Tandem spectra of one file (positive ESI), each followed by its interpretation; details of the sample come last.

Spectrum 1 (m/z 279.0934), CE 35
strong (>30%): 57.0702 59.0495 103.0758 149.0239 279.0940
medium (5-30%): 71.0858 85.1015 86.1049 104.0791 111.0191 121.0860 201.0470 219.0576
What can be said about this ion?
Best ion formula, uncertain: C18H16OP+. The spectrum may be mixed. RT 22.9 min.

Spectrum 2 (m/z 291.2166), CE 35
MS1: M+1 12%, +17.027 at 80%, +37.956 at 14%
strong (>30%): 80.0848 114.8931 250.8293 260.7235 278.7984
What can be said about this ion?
Ion formula C15H31O5+; adduct and structure open. This scan alone may not settle the call. Much of the strong signal is not assigned to this ion. RT 22.9 min.

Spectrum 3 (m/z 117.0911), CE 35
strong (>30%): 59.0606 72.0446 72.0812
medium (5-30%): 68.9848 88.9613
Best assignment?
Ion formula C6H13O2+; adduct and structure open. May be an in-source fragment. Much of the strong signal is not assigned to this ion. The spectrum may be mixed. RT 22.9 min.

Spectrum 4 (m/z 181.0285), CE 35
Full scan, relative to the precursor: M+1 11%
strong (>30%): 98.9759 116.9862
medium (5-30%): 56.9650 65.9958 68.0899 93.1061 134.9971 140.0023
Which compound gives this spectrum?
Reads as inorganic or metal-containing ion. Confidence 0.80. RT 22.9 min.

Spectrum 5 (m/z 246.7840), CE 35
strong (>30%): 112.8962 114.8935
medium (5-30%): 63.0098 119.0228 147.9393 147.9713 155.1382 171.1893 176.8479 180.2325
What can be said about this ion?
Reads as inorganic or metal-containing ion. Confidence 0.65. RT 22.9 min.

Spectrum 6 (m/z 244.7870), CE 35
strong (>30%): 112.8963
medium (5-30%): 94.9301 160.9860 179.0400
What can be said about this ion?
Reads as inorganic or metal-containing ion. Confidence 0.65. RT 22.9 min.

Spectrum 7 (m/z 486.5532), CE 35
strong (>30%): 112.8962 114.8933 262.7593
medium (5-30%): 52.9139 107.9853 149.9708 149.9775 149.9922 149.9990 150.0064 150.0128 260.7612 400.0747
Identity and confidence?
Reads as inorganic or metal-containing ion. Confidence 0.80. RT 22.9 min.

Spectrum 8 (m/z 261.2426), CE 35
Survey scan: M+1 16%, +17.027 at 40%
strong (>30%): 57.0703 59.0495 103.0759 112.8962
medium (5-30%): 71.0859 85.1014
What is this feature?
Likely formula C15H32O3 ([M+H]+, ion C15H33O3+). Likely class: Organooxygen compounds. Confidence 0.96. RT 22.9 min.
Candidates for C15H32O3 [M+H]+, with the chance of each: 45% 1-[2-(2-methoxyethoxy)ethoxy]decane, CCCCCCCCCCOCCOCCOC; 55% not listed
Annotated peaks: 57.0703: C4H9+; 59.0495: C3H7O+; 71.0859: C5H11+ (loss of C10H22O3); 85.1014: C6H13+ (loss of C9H20O3); 103.0759: C5H11O2+ (loss of C10H22O)

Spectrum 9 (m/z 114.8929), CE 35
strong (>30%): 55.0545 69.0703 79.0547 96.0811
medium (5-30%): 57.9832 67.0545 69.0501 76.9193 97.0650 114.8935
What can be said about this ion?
No formula scored well. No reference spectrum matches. RT 22.9 min.

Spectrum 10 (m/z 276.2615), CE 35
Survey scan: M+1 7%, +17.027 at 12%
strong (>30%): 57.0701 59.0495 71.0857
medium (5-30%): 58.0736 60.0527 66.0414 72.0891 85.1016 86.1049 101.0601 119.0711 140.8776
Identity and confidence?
Likely formula C16H34O3 ([M+H]+, ion C16H35O3+). What was isolated is the M+1 isotope of that ion. Confidence 0.92. RT 22.9 min.

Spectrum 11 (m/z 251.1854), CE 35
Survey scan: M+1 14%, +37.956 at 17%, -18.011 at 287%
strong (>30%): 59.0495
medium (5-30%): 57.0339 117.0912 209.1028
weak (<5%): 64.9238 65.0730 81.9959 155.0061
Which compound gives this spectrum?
[M+H]+ of C12H26O5; a weak lead is Tetrapropylene glycol, CC(O)COC(C)COC(C)COC(C)CO or something close to it. Likely class: Organooxygen compounds. Confidence 0.51. RT 22.9 min.
Candidates for C12H26O5 [M+H]+, with the chance of each: 32% Tetrapropylene glycol, CC(O)COC(C)COC(C)COC(C)CO; 7% CC(O)COCC(C)OC(C)COCC(C)O; 6% 1-[2-[2-(2-hydroxypropoxy)propoxy]propoxy]propan-2-ol, CC(O)COCC(C)OCC(C)OCC(C)O; 4% 3-[3-[3-(3-hydroxypropoxy)propoxy]propoxy]propan-1-ol, OCCCOCCCOCCCOCCCO; 51% not listed
Annotated peaks: 57.0339: C3H5O+ (loss of C9H22O4); 59.0495: C3H7O+ (loss of C9H20O4); 117.0912: C6H13O2+ (loss of C6H14O3)

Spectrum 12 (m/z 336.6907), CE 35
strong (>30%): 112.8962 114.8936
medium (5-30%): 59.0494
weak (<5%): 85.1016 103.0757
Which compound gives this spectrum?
Reads as inorganic or metal-containing ion. Confidence 0.80. RT 22.9 min.

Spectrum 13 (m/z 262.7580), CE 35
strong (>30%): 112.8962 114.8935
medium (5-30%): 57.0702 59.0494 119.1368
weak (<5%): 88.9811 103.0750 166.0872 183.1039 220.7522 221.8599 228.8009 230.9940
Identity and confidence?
No formula scored well. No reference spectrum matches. RT 22.9 min.

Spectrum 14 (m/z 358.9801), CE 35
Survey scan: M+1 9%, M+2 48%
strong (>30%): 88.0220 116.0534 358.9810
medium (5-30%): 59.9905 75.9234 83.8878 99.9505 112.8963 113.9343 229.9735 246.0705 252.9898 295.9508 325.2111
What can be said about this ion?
Reads as aluminium adduct ion (AlC15H8O7S+). Confidence 0.62. RT 22.9 min.

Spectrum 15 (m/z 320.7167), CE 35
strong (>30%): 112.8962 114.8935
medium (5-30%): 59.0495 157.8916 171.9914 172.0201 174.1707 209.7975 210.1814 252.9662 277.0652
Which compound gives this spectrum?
Reads as inorganic or metal-containing ion. This scan alone may not settle the call. Confidence 0.78. RT 22.9 min.

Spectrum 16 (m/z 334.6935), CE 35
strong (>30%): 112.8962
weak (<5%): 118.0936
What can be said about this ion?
Reads as inorganic or metal-containing ion. Confidence 0.65. RT 22.9 min.

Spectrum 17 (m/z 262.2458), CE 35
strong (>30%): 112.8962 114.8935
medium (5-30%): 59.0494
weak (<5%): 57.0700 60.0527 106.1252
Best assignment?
Ion formula C15H33O3+; adduct and structure open. What was isolated is the M+1 isotope of that ion. The spectrum may be mixed. RT 22.9 min.

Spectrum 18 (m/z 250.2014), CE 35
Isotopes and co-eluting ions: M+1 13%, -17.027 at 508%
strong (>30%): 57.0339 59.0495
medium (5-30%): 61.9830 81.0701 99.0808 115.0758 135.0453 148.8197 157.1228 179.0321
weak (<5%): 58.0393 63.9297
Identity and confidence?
Best ion formula, uncertain: C12H28NO4+. Confidence 0.67. RT 22.9 min.
Candidates for C12H24O4 [M+NH4]+, with the chance of each: 31% C=CCOCC(C)OCC(C)OCC(C)O; 5% 2-[2-(2-prop-2-enoxypropoxy)propoxy]propan-1-ol, C=CCOC(C)COC(C)COC(C)CO; 64% not listed
Annotated peaks: 57.0339: C3H5O+ (loss of C9H23NO3); 59.0495: C3H7O+ (loss of C9H21NO3); 81.0701: C6H9+ (loss of C6H19NO4); 99.0808: C6H11O+ (loss of C6H17NO3); 115.0758: C6H11O2+ (loss of C6H17NO2); 157.1228: C9H17O2+ (loss of C3H11NO2)

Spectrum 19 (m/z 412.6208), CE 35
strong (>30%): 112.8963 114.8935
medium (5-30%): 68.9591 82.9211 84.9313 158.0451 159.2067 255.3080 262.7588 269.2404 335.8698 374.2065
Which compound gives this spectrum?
Reads as inorganic or metal-containing ion. This scan alone may not settle the call. Confidence 0.78. RT 23.0 min.

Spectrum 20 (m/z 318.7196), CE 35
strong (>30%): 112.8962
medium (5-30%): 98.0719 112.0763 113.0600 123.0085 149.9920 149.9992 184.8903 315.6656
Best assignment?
Reads as inorganic or metal-containing ion. This scan alone may not settle the call. Confidence 0.78. The spectrum may be mixed. RT 23.0 min.

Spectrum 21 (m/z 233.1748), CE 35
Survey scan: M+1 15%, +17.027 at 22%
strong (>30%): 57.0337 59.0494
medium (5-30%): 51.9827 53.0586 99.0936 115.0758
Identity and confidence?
Likely formula C12H24O4 ([M+H]+, ion C12H25O4+). Confidence 0.89. RT 23.0 min.
Annotated peaks: 57.0337: C3H5O+ (loss of C9H20O3); 59.0494: C3H7O+ (loss of C9H18O3); 115.0758: C6H11O2+ (loss of C6H14O2)

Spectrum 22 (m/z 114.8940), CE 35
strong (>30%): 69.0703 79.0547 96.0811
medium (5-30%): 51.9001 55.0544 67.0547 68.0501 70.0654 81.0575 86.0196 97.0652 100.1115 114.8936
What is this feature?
No formula scored well. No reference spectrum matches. RT 23.0 min.

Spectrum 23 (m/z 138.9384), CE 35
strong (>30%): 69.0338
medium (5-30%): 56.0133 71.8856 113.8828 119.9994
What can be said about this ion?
No formula scored well. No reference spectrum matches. The spectrum may be mixed. RT 23.0 min.

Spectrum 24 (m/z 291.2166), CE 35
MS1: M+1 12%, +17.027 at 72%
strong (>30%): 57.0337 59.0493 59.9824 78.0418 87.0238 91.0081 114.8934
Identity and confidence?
Best ion formula, uncertain: C15H31O5+. Much of the strong signal is not assigned to this ion. RT 23.0 min.

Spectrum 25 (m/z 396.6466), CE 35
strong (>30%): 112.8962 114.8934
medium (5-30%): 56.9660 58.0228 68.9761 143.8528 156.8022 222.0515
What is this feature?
Reads as inorganic or metal-containing ion. Confidence 0.65. RT 23.0 min.

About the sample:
Source: Vibrio cholerae
Instrument: Thermo Fusion Orbitrap
Material: bacterial cells
Method: hilic pos
Strain: N16961 background
This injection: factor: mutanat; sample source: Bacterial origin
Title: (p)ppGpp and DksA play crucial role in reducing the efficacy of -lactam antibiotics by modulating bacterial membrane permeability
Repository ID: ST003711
